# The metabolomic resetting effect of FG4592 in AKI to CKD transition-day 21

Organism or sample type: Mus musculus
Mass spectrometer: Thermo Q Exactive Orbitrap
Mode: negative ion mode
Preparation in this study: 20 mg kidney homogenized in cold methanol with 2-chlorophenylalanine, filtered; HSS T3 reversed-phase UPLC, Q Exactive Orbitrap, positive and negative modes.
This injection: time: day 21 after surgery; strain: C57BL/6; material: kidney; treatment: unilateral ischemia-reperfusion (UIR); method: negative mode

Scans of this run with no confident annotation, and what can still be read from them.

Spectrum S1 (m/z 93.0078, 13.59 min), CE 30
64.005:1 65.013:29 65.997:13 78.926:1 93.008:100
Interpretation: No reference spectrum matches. Formula: undetermined. Losses from the precursor: HCN to 65.997, CO to 65.013. The spectrum may be mixed.

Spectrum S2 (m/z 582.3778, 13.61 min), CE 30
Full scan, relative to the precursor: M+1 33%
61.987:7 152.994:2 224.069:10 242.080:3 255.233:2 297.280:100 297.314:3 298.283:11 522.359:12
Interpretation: The ion is C28H57NO9P-.

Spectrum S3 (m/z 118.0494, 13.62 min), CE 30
59.012:16[C2H3O2- (C2H5NO lost)] 65.997:6[C3NO- (CH8O2 lost)] 66.008:19 72.007:86[C2H2NO2- (C2H6O lost)] 73.028:45[C3H5O2- (CH3NO lost)] 74.023:100[C2H4NO2- (C2H4O lost)] 99.007:5 99.924:83 100.924:45 101.923:12 118.049:33[C4H8NO3- (precursor)]
Interpretation: C4H8NO3-; most likely C4H9NO3 as [M-H]-. No structure assigned. The spectrum may be mixed.
Candidates for C4H9NO3 [M-H]-, with the chance of each: threonine, CC(O)C(N)C(=O)O: 0.44 | O-methylserine, COCC(N)C(=O)O: 0.15 | 1-nitrosobutane-2,3-diol, CC(O)C(O)CN=O: 0.03 | none of these: 0.38

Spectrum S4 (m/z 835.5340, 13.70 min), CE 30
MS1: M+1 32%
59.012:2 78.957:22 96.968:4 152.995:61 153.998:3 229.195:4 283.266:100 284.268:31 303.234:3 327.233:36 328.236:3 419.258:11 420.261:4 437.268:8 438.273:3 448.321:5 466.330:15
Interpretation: The ion is C43H80O13P-.

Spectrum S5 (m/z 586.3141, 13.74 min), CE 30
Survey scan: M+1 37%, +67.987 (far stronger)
61.987:100 78.957:4[O3P-] 152.994:5[C3H6O5P-] 168.042:5[C4H11NO4P-] 171.102:2 203.179:5[C15H23-] 224.069:25 242.079:6 257.227:22 274.882:6 275.881:4 301.218:87 302.221:7 389.969:2 419.052:3 461.103:2 526.295:8
Interpretation: Ion formula probably C29H49NO9P-.

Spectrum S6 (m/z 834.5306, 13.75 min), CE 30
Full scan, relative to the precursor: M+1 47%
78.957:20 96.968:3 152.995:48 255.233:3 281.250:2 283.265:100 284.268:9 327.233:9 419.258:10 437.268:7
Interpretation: The ion is C46H77NO10P-.

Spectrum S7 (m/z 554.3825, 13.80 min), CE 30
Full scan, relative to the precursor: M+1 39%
54.930:4 61.987:100 78.958:3 168.042:8 224.070:2 255.233:2 269.249:33 270.253:3 405.279:8[C28H37O2-] 423.290:2 494.363:100[C32H48NO3- (C2H4O2 lost)] 495.365:14
Interpretation: Ion formula probably C34H52NO5-.

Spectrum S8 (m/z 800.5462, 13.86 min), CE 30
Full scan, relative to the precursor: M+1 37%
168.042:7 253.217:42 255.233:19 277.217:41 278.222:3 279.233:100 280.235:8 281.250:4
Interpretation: The ion is C43H79NO10P-. This scan alone may not settle the call.

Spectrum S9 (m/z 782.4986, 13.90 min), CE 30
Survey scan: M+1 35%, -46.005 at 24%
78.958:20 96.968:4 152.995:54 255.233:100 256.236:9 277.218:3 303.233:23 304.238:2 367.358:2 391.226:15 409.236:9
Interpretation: The ion is C42H73NO10P-.

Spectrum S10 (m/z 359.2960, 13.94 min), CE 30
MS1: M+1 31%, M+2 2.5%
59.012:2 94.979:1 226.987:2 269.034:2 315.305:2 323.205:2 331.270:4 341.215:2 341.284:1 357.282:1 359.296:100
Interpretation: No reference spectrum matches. Formula: undetermined. Losses from the precursor: H2O to 341.284, CO2 to 315.305. By mass alone: 59.012 C2H3O2-.
